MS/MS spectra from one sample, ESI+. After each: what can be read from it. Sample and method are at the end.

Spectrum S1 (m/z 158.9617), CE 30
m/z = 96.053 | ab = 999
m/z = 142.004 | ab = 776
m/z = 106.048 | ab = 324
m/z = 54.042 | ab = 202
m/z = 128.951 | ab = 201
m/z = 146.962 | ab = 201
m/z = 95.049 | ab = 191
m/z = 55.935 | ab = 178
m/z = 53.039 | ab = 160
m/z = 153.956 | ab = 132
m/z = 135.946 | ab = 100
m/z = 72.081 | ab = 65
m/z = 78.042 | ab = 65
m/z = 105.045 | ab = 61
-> No formula scored well. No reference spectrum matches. The spectrum may be mixed. Eluted at 699 s.

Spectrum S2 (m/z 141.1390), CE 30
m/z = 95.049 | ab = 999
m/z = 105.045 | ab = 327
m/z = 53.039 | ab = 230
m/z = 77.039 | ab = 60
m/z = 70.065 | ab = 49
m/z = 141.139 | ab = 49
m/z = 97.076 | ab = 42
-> Ion C8H17N2+, likely [M+H]+ of C8H16N2; structure open. Much of the strong signal is not assigned to this ion. The spectrum may be mixed. Eluted at 700 s.

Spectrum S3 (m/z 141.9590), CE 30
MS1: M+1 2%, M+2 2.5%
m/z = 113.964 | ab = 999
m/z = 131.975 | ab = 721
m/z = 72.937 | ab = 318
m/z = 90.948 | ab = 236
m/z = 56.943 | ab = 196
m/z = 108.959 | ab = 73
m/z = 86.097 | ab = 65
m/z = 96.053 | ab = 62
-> Reads as inorganic or metal-containing ion. Confidence 0.80. Eluted at 700 s.

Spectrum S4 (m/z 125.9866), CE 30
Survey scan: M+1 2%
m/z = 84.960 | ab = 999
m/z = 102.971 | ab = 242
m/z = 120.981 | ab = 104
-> Reads as calcium adduct ion (CaC3H4NO2+). Confidence 0.65. Eluted at 701 s.

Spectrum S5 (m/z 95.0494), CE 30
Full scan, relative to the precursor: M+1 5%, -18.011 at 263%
m/z = 95.049 | ab = 999 | id = precursor
m/z = 53.039 | ab = 101 | id = C4H5+
m/z = 67.054 | ab = 87 | id = C5H7+
m/z = 77.039 | ab = 22 | id = C6H5+
-> Ion C6H7O+, likely [M+H]+ of C6H6O; structure open. Confidence 0.88. Eluted at 701 s.
Candidates for C6H6O [M+H]+, with the chance of each: 0.43 Phenol, Oc1ccccc1 | 0.57 not listed

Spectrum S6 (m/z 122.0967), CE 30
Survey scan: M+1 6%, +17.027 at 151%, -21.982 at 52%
m/z = 122.097 | ab = 999 | id = precursor
m/z = 94.065 | ab = 11 | id = C6H8N+
m/z = 79.054 | ab = 7 | id = C6H7+
m/z = 116.950 | ab = 6
m/z = 107.072 | ab = 6
-> Ion C8H12N+, likely [M+H]+ of C8H11N; structure open. Confidence 0.83. Eluted at 702 s.
Candidates for C8H11N [M+H]+, with the chance of each: 0.33 5-Ethyl-2-methylpyridine, CCc1ccc(C)nc1 | 0.08 2-Ethylaniline, CCc1ccccc1N | 0.08 N-ethylaniline, CCNc1ccccc1 | 0.51 not listed

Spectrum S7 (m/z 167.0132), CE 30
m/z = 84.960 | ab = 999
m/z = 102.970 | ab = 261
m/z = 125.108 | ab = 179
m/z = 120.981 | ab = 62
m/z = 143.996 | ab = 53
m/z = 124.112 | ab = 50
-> Reads as inorganic or metal-containing ion. Confidence 0.80. Eluted at 702 s.

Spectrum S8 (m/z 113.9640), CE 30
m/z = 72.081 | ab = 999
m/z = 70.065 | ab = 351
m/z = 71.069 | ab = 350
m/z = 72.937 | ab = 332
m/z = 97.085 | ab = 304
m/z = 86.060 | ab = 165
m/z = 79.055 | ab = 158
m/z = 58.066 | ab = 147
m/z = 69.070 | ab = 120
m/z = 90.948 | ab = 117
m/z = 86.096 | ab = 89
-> No formula scored well. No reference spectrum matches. The spectrum may be mixed. Eluted at 703 s.

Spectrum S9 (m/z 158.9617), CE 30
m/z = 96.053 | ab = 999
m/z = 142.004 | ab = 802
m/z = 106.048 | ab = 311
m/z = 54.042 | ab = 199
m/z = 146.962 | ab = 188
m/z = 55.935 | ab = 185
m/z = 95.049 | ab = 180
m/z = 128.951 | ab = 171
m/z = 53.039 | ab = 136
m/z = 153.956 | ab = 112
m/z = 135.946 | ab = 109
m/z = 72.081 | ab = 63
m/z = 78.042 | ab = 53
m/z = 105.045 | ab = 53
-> No formula scored well. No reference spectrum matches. The spectrum may be mixed. Eluted at 703 s.

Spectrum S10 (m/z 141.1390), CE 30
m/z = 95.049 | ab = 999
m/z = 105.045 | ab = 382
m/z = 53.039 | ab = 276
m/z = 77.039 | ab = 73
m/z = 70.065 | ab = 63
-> Ion C8H17N2+, likely [M+H]+ of C8H16N2; structure open. Much of the strong signal is not assigned to this ion. The spectrum may be mixed. Eluted at 703 s.

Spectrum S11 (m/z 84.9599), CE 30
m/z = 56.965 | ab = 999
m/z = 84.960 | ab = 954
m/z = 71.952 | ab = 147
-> Reads as inorganic or metal-containing ion. This scan alone may not settle the call. Confidence 0.78. Eluted at 704 s.

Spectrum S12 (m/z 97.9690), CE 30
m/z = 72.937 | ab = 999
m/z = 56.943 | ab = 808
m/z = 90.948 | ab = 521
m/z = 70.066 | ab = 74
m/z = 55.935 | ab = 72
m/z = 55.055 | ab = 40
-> Reads as inorganic or metal-containing ion. Confidence 0.80. Eluted at 704 s.

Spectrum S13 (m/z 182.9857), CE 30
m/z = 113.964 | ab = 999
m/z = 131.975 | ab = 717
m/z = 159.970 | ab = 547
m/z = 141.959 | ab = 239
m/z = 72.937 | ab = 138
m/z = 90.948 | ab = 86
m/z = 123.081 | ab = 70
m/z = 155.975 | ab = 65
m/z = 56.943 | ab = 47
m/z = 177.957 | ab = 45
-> Reads as inorganic or metal-containing ion. Confidence 0.80. Eluted at 704 s.

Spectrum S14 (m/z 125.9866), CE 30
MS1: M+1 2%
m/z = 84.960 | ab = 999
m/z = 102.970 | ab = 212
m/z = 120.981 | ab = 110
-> Reads as calcium adduct ion (CaC3H4NO2+). Confidence 0.65. Eluted at 705 s.

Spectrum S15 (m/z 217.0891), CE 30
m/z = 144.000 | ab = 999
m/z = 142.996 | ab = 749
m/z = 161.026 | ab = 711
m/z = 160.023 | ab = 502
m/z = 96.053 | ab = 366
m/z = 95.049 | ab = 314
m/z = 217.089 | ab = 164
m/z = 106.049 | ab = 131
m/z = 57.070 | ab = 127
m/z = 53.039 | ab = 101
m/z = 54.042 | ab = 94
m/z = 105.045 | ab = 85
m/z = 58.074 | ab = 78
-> Reads as magnesium adduct ion (MgC4H16N3O4Na+). Confidence 0.55. Eluted at 705 s.

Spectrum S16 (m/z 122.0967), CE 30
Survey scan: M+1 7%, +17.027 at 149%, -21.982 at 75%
m/z = 122.097 | ab = 999 | id = precursor
m/z = 79.054 | ab = 10 | id = C6H7+
m/z = 97.122 | ab = 6
m/z = 76.912 | ab = 5
m/z = 107.074 | ab = 5 | id = C7H9N+•
-> Ion C8H12N+, likely [M+H]+ of C8H11N; structure open. Confidence 0.89. Eluted at 705 s.
Candidates for C8H11N [M+H]+, with the chance of each: 0.33 2,5-Xylidine, Cc1ccc(C)c(N)c1 | 0.13 3,5-Xylidine, Cc1cc(C)cc(N)c1 | 0.12 2,4,6-Trimethylpyridine, Cc1cc(C)nc(C)c1 | 0.09 2,4-Dimethylaniline, Cc1ccc(N)c(C)c1 | 0.33 not listed

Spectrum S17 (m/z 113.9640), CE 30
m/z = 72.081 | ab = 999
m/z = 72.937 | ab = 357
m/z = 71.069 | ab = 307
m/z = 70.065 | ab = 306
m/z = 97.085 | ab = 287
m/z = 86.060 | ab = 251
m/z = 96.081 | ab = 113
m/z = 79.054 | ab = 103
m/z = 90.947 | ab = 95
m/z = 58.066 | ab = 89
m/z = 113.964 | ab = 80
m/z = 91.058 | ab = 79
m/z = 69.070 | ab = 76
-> No formula scored well. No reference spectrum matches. The spectrum may be mixed. Eluted at 706 s.

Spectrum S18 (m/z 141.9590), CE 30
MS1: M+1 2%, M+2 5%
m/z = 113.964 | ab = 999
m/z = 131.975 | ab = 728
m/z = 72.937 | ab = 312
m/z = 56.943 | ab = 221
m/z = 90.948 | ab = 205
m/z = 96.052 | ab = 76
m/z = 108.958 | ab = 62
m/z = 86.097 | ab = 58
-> Reads as inorganic or metal-containing ion. Confidence 0.80. Eluted at 706 s.

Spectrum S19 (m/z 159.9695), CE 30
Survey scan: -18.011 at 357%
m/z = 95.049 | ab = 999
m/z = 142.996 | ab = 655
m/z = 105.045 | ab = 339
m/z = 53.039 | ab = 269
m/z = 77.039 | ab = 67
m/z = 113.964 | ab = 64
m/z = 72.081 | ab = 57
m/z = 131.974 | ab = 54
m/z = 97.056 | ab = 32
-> No formula scored well. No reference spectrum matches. Eluted at 706 s.

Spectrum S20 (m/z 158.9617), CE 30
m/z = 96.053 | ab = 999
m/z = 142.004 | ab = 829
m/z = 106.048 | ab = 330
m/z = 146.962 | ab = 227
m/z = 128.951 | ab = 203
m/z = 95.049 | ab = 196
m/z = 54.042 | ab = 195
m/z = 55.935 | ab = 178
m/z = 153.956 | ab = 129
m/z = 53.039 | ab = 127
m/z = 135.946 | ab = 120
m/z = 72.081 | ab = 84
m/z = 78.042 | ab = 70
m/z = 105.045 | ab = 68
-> No formula scored well. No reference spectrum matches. The spectrum may be mixed. Eluted at 706 s.

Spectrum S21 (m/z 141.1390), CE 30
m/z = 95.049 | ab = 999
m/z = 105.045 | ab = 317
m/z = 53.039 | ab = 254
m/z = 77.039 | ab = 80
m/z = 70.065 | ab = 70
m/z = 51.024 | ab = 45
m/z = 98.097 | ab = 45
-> Ion C8H17N2+, likely [M+H]+ of C8H16N2; structure open. Much of the strong signal is not assigned to this ion. The spectrum may be mixed. Eluted at 707 s.

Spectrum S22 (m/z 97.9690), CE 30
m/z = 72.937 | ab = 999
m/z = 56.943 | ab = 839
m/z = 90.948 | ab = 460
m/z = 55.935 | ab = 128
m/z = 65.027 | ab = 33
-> Reads as inorganic or metal-containing ion. Confidence 0.80. Eluted at 708 s.

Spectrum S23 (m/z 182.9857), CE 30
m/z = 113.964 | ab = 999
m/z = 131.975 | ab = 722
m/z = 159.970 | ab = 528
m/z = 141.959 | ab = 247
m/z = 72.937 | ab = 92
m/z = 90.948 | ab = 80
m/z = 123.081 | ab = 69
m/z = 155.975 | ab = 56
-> Reads as inorganic or metal-containing ion. Confidence 0.80. Eluted at 708 s.

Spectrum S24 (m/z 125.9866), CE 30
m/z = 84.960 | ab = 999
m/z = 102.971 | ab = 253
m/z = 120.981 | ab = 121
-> Reads as calcium adduct ion (CaC3H4NO2+). Confidence 0.65. Eluted at 708 s.

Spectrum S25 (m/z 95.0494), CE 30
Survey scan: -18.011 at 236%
m/z = 95.049 | ab = 999 | id = precursor
m/z = 53.039 | ab = 102 | id = C4H5+
m/z = 67.054 | ab = 69 | id = C5H7+
m/z = 79.952 | ab = 19
-> Ion C6H7O+, likely [M+H]+ of C6H6O; structure open. Confidence 0.71. Eluted at 708 s.
Candidates, with the chance of each: 0.28 Phenol, Oc1ccccc1 as [M+H]+ | 0.07 bicyclo[2.2.0]hex-5-en-2-one, O=C1CC2C=CC12 as [M+H]+ | 0.07 hex-3-en-5-yn-2-one, C#CC=CC(C)=O as [M+H]+ | 0.04 2-methylpyrylium, Cc1cccc[o+]1 as [M]+ | 0.54 not listed

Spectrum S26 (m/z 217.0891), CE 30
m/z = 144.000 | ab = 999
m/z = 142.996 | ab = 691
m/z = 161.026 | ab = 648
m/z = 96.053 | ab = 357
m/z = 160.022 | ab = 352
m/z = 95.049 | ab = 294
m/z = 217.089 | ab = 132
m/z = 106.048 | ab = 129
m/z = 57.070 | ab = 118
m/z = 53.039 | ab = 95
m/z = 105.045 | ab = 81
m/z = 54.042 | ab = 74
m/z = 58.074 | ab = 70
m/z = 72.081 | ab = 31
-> Reads as magnesium adduct ion (MgC4H16N3O4Na+). Confidence 0.55. Eluted at 709 s.

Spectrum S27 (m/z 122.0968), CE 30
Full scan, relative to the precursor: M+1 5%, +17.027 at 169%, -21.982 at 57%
m/z = 122.097 | ab = 999 | id = precursor
m/z = 94.065 | ab = 8 | id = C6H8N+
m/z = 79.054 | ab = 6 | id = C6H7+
-> Ion C8H12N+, likely [M+H]+ of C8H11N; structure open. This scan alone may not settle the call. Confidence 0.72. Eluted at 709 s.
Candidates for C8H11N [M+H]+, with the chance of each: 0.24 N-ethylaniline, CCNc1ccccc1 | 0.76 not listed

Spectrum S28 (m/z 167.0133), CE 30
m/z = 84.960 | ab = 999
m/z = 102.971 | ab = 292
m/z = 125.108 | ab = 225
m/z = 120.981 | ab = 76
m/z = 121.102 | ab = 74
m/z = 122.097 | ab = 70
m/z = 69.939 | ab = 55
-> Reads as inorganic or metal-containing ion. Confidence 0.80. Eluted at 709 s.

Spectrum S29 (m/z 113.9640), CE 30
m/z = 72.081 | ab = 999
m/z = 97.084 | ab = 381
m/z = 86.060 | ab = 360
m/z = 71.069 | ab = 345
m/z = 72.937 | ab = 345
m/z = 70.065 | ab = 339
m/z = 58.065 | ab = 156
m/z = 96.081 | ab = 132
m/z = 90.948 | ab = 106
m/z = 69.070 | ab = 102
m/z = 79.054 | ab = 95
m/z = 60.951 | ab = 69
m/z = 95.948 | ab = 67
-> No formula scored well. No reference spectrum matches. The spectrum may be mixed. Eluted at 710 s.

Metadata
Organism: Homo sapiens
Acquired on: Thermo Q Exactive Plus Orbitrap
Method: HILIC, positive mode
Material: jejunum lumen supernatant
Time: time point 12
This injection: factor: Time point 12
Project: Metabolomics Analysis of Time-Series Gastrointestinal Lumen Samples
